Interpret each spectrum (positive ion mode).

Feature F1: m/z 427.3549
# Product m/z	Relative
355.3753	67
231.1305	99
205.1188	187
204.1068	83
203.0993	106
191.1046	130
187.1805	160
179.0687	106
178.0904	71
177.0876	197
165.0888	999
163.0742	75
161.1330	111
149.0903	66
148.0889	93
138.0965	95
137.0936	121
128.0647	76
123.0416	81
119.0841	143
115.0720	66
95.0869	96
Tentative composition C29H47O2+. (p = 0.77). tR 8.7 min.
Structure candidates for C29H46O2 [M+H]+, most likely first: 0.10 CC(C)=CCCC(C)=CCCC(C)CCCC1(C)CCc2c(C)c(O)c(C)c(C)c2O1; 0.04 CC(C)=CCCC(C)CCCC(C)=CCCC1(C)CCc2c(C)c(O)c(C)c(C)c2O1 (in silico); 0.86 none of these
Fragment ions: 119.0841 = C9H11+; 161.1330 = C12H17+; 163.0742 = C10H11O2+; 165.0888 = C10H13O2+; 191.1046 = C12H15O2+

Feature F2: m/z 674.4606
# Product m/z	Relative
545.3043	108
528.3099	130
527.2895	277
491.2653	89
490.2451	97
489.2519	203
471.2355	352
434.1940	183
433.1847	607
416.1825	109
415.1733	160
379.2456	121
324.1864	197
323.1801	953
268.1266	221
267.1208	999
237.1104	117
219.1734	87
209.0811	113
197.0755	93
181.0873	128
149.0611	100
Likely CC(C)(C)c1cc(CCC(=O)OCC(CO)(CO)COC(=O)CCc2cc(C(C)(C)C)c(O)c(C(C)(C)C)c2)cc(C(C)(C)C)c1O (C39H60O8, [M+NH4]+). (p = 0.75). tR 8.4 min.
Structure candidates for C39H60O8 [M+NH4]+, most likely first: 0.75 CC(C)(C)c1cc(CCC(=O)OCC(CO)(CO)COC(=O)CCc2cc(C(C)(C)C)c(O)c(C(C)(C)C)c2)cc(C(C)(C)C)c1O; 0.25 none of these
Fragment ions: 209.0811 = C11H13O4+; 219.1734 = C15H23O+; 237.1104 = C13H17O4+; 267.1208 = C14H19O5+; 323.1801 = C25H23+; 379.2456 = C22H35O5+; 433.1847 = C23H29O8+; 490.2451 = C26H36NO8+; 491.2653 = C27H39O8+; 545.3043 = C31H45O8+

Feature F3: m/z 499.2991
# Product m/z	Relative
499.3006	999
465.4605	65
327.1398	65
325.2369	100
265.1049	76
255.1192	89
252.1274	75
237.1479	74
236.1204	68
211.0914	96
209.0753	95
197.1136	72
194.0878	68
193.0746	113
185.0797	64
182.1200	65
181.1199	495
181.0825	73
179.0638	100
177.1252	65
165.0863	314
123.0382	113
Tentative composition C28H44NaO6+. This spectrum alone may not be enough to confirm it. (p = 0.73). tR 8.5 min.
Fragment ions: 165.0863 = C8H14NaO2+; 181.0825 = C8H14NaO3+; 185.0797 = C9H13O4+; 197.1136 = C9H18NaO3+; 211.0914 = C9H16NaO4+; 237.1479 = C14H21O3+; 499.3006 = precursor

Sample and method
Organisms in the study include: Homo sapiens, Bacteria
Acquired on: Orbitrap Fusion
Preparation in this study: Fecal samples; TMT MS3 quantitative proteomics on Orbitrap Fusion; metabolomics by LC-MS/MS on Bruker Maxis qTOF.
Study: UC Severity Multiomics MSV000082094
Keywords: Ulcerative Colitis, Metaproteomics, Quantitative Proteomics
